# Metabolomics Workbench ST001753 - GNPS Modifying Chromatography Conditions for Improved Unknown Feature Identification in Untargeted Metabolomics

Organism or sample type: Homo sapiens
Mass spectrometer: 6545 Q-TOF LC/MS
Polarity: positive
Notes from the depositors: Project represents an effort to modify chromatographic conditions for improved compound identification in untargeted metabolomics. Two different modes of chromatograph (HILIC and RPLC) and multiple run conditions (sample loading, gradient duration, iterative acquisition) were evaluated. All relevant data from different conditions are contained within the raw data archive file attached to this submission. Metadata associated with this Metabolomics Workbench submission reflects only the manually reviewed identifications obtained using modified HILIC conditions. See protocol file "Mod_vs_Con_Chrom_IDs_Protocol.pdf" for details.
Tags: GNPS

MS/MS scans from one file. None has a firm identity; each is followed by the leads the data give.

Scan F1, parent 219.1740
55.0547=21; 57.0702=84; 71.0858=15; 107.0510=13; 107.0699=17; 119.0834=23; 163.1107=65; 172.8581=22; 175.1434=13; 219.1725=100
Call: C15H23O+; most likely C15H22O as [M+H]+. No structure assigned.
Fragment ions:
m/z 219.1725 C15H23O+ (precursor)
m/z 163.1107 C11H15O+ (loss of C4H8)
m/z 71.0858 C5H11+
m/z 57.0702 C4H9+
m/z 55.0547 C4H7+
Chance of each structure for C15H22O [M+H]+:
3,5-Di-tert-butylbenzaldehyde, CC(C)(C)c1cc(C=O)cc(C(C)(C)C)c1 0.12
none of these 0.88

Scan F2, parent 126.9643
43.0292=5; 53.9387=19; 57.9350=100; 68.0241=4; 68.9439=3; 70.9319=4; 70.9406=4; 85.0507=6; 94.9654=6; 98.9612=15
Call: Likely inorganic or metal-containing ion.

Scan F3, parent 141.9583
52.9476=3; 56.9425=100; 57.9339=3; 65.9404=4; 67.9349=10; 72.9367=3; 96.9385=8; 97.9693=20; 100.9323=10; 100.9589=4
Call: Likely inorganic or metal-containing ion.

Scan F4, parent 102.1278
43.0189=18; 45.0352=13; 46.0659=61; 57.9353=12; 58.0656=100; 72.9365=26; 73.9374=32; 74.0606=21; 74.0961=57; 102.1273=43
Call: Tentatively Triethylamine, CCN(CC)CC (C6H15N, [M+H]+). Class: Organonitrogen compounds.
Fragment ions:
m/z 102.1273 C6H16N+ (precursor)
m/z 74.0961 C4H12N+ (loss of C2H4)
m/z 58.0656 C3H8N+ (loss of C3H8)
m/z 46.0659 C2H8N+ (loss of C4H8)
Chance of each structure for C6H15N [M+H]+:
Triethylamine, CCN(CC)CC 0.58
none of these 0.42

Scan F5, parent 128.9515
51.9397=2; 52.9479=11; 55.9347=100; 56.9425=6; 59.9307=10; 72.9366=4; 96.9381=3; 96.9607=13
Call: Likely inorganic or metal-containing ion.

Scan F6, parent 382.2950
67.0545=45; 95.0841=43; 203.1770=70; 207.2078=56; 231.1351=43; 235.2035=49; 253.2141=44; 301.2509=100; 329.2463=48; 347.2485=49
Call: By mass alone: 67.0545 C5H7+.

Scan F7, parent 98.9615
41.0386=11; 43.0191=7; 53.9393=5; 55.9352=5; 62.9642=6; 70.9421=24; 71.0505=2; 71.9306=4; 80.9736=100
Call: Likely inorganic or metal-containing ion.

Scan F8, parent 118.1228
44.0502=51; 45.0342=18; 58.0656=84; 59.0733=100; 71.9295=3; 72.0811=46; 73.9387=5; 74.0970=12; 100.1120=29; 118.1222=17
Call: Likely N,N-Diethylethanolamine, CCN(CC)CCO (C6H15NO, [M+H]+). Class: Organonitrogen compounds.
Fragment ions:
m/z 118.1222 C6H16NO+ (precursor)
m/z 100.1120 C6H14N+ (loss of H2O)
m/z 74.0970 C4H12N+ (loss of C2H4O)
m/z 72.0811 C4H10N+ (loss of C2H6O)
m/z 58.0656 C3H8N+ (loss of C3H8O)
m/z 45.0342 C2H5O+ (loss of C4H11N)
m/z 44.0502 C2H6N+ (loss of C4H10O)
Chance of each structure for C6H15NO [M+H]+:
N,N-Diethylethanolamine, CCN(CC)CCO 0.80
none of these 0.20
